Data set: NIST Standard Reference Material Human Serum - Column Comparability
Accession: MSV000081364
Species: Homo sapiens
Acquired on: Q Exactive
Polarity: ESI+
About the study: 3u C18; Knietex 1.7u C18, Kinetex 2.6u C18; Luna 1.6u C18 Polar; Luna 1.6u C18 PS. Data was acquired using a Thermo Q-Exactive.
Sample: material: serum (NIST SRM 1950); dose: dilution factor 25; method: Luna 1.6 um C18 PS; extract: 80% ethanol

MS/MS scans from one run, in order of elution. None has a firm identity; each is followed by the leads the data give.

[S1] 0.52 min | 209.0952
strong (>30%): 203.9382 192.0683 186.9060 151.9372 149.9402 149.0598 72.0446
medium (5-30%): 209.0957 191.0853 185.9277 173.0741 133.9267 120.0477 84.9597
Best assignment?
Precursor loses NH3 to 192.0683, H2O to 191.0853, 2 H2O to 173.0741. No confident formula. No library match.

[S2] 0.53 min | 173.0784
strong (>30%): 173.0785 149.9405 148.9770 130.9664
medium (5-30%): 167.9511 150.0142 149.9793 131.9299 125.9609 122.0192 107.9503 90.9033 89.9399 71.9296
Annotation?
Reads as inorganic or metal-containing ion. A better scan would help confirm this. Estimated probability 0.78.

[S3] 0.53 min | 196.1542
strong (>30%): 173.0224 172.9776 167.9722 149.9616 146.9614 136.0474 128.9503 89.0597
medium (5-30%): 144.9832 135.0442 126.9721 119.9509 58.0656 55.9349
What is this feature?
Best ion formula, uncertain: C8H22NO4+. A better scan would help confirm this. Much of the strong signal is not assigned to this ion.

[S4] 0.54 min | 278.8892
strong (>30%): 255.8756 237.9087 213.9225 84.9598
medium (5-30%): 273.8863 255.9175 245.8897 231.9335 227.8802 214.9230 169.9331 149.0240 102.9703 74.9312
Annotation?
Reads as inorganic or metal-containing ion. Estimated probability 0.80.

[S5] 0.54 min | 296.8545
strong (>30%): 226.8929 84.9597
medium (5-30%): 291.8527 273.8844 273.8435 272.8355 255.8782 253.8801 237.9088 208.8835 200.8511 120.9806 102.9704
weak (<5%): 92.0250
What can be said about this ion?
Reads as inorganic or metal-containing ion. Estimated probability 0.80.

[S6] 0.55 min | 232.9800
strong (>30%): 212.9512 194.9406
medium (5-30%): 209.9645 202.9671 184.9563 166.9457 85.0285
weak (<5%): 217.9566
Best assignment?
Reads as inorganic or metal-containing ion. Estimated probability 0.80.

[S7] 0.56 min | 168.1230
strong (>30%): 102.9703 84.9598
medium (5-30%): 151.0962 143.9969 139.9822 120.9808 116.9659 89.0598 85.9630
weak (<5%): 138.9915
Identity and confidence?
Composition C6H18NO4+; not identified further. Much of the strong signal is not assigned to this ion.

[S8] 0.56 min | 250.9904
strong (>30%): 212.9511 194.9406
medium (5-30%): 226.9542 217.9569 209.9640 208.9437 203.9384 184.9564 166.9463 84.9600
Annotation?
Reads as inorganic or metal-containing ion. Estimated probability 0.80.
